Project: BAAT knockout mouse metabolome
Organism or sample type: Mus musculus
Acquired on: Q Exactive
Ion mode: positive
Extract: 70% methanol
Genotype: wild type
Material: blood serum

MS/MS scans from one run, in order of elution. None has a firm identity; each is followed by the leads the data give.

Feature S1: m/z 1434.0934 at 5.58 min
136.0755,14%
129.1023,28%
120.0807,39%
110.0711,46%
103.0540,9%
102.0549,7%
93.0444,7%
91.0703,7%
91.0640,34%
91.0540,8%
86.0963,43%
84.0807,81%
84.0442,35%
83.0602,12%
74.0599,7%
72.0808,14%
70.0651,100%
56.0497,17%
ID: By mass alone: 136.0755 C8H10NO+, 129.1023 C6H13N2O+, 120.0807 C8H10N+, 110.0711 C5H8N3+, 103.0540 C8H7+, 102.0549 C4H8NO2+, 93.0444 C5H5N2+, 91.0540 C7H7+, 86.0963 C5H12N+, 84.0807 C5H10N+, 84.0442 C4H6NO+, 83.0602 C4H7N2+, 74.0599 C3H8NO+, 72.0808 C4H10N+, 70.0651 C4H8N+, 56.0497 C3H6N+. Possible markers: 120.0807 (phenylalanine immonium), 110.0711 (histidine immonium), 86.0963 (leucine or isoleucine immonium). Formula: undetermined. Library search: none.

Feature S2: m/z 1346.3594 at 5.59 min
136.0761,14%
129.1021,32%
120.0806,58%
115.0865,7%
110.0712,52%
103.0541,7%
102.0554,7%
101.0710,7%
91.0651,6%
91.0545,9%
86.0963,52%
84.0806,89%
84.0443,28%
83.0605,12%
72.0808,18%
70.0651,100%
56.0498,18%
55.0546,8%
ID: By mass alone: 129.1021 C6H13N2O+, 120.0806 C8H10N+, 115.0865 C5H11N2O+, 110.0712 C5H8N3+, 103.0541 C8H7+, 102.0554 C4H8NO2+, 101.0710 C4H9N2O+, 91.0545 C7H7+, 86.0963 C5H12N+, 84.0806 C5H10N+, 84.0443 C4H6NO+, 83.0605 C4H7N2+, 72.0808 C4H10N+, 70.0651 C4H8N+, 56.0498 C3H6N+, 55.0546 C4H7+. Possible markers: 120.0806 (phenylalanine immonium), 110.0712 (histidine immonium), 86.0963 (leucine or isoleucine immonium). Formula: undetermined. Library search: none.

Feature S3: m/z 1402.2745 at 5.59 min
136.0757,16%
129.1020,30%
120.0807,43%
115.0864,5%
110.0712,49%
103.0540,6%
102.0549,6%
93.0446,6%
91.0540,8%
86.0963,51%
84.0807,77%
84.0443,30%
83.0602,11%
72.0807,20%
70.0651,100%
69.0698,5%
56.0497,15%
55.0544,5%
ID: By mass alone: 136.0757 C8H10NO+, 129.1020 C6H13N2O+, 120.0807 C8H10N+, 115.0864 C5H11N2O+, 110.0712 C5H8N3+, 103.0540 C8H7+, 102.0549 C4H8NO2+, 93.0446 C5H5N2+, 91.0540 C7H7+, 86.0963 C5H12N+, 84.0807 C5H10N+, 84.0443 C4H6NO+, 83.0602 C4H7N2+, 72.0807 C4H10N+, 70.0651 C4H8N+, 56.0497 C3H6N+. Possible markers: 136.0757 (tyrosine immonium), 120.0807 (phenylalanine immonium), 110.0712 (histidine immonium). Formula: undetermined. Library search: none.

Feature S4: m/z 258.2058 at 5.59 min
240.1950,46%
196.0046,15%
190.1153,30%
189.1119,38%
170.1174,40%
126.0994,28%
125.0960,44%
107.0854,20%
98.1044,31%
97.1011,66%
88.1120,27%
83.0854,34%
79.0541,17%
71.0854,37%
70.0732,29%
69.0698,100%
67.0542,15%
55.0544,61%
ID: Tentatively 9-oxo-9-(pentylamino)nonanoic acid, CCCCCNC(=O)CCCCCCCC(=O)O or a related isomer (C14H27NO3, [M+H]+). Likely class: Fatty Acyls. Confidence 0.51.
Annotated peaks: 240.1950 C14H26NO2+ (loss of H2O); 170.1174 C9H16NO2+ (loss of C5H12O); 125.0960 C8H13O+ (loss of C6H15NO2); 107.0854 C8H11+ (loss of C6H17NO3); 97.1011 C7H13+ (loss of C7H15NO3); 88.1120 C5H14N+ (loss of C9H14O3); 83.0854 C6H11+ (loss of C8H17NO3); 79.0541 C6H7+ (loss of C8H21NO3); 71.0854 C5H11+ (loss of C9H17NO3); 69.0698 C5H9+ (loss of C9H19NO3); 67.0542 C5H7+ (loss of C9H21NO3); 55.0544 C4H7+
Ranked candidates for C14H27NO3 [M+H]+: 9-oxo-9-(pentylamino)nonanoic acid, CCCCCNC(=O)CCCCCCCC(=O)O, p=0.23; CCC(C)CNC(=O)CCCCCCCC(=O)O (in silico), p=0.05; not listed, p=0.72

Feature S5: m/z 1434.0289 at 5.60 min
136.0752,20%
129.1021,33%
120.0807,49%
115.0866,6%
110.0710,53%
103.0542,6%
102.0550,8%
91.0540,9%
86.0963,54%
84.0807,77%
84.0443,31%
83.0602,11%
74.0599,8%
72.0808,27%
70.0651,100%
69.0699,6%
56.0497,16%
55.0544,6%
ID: By mass alone: 136.0752 C8H10NO+, 129.1021 C6H13N2O+, 120.0807 C8H10N+, 115.0866 C5H11N2O+, 110.0710 C5H8N3+, 103.0542 C8H7+, 102.0550 C4H8NO2+, 91.0540 C7H7+, 86.0963 C5H12N+, 84.0807 C5H10N+, 84.0443 C4H6NO+, 83.0602 C4H7N2+, 74.0599 C3H8NO+, 72.0808 C4H10N+, 70.0651 C4H8N+, 69.0699 C5H9+, 56.0497 C3H6N+, 55.0544 C4H7+. Possible markers: 136.0752 (tyrosine immonium), 120.0807 (phenylalanine immonium), 110.0710 (histidine immonium). Formula: undetermined. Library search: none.

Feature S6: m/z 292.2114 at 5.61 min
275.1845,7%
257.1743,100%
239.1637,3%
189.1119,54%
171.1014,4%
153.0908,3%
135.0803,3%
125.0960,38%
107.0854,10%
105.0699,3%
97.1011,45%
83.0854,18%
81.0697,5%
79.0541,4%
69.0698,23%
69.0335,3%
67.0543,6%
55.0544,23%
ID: [M+NH4]+ of C14H26O5; best candidate, uncertain: neopentyl glycol azelate, CC(C)(CO)COC(=O)CCCCCCCC(=O)O. Confidence 0.53.
Annotated peaks: 275.1845 C14H27O5+ (loss of NH3); 257.1743 C14H25O4+ (loss of H2O + NH3); 189.1119 C9H17O4+ (loss of C5H13NO); 125.0960 C8H13O+ (loss of C6H17NO4); 107.0854 C8H11+ (loss of C6H19NO5); 97.1011 C7H13+ (loss of C7H17NO5); 83.0854 C6H11+; 81.0697 C6H9+; 79.0541 C6H7+; 69.0698 C5H9+; 67.0543 C5H7+; 55.0544 C4H7+
Ranked candidates for C14H26O5 [M+NH4]+: neopentyl glycol azelate, CC(C)(CO)COC(=O)CCCCCCCC(=O)O, p=0.53; 9-(5-hydroxypentoxy)-9-oxononanoic acid, O=C(O)CCCCCCCC(=O)OCCCCCO, p=0.04; not listed, p=0.43

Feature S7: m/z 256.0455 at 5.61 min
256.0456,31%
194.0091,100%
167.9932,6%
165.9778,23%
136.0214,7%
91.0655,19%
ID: Likely 2-[2-(1,3-benzothiazol-2-ylsulfanyl)ethoxy]ethanol, OCCOCCSc1nc2ccccc2s1 (C11H13NO2S2, [M+H]+). Likely class: Benzothiazoles. Confidence 0.79.
Annotated peaks: 256.0456 C11H14NO2S2+ precursor; 194.0091 C9H8NS2+ (*CCSc1nc2ccccc2s1); 167.9932 C7H6NS2+ (*Sc1nc2ccccc2s1); 165.9778 C7H4NS2+ (*Sc1nc2ccccc2s1); 136.0214 C7H6NS+ (*c1nc2ccccc2s1)
Ranked candidates for C11H13NO2S2 [M+H]+: 2-[2-(1,3-benzothiazol-2-ylsulfanyl)ethoxy]ethanol, OCCOCCSc1nc2ccccc2s1, p=0.79; not listed, p=0.21

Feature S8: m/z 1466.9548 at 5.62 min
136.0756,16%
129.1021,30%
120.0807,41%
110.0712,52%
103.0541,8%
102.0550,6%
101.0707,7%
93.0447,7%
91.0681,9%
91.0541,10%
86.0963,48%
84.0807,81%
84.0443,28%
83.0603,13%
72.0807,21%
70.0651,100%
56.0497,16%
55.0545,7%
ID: By mass alone: 136.0756 C8H10NO+, 129.1021 C6H13N2O+, 120.0807 C8H10N+, 110.0712 C5H8N3+, 103.0541 C8H7+, 102.0550 C4H8NO2+, 101.0707 C4H9N2O+, 93.0447 C5H5N2+, 91.0541 C7H7+, 86.0963 C5H12N+, 84.0807 C5H10N+, 84.0443 C4H6NO+, 83.0603 C4H7N2+, 72.0807 C4H10N+, 70.0651 C4H8N+, 56.0497 C3H6N+, 55.0545 C4H7+. Possible markers: 136.0756 (tyrosine immonium), 120.0807 (phenylalanine immonium), 110.0712 (histidine immonium). Formula: undetermined. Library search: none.
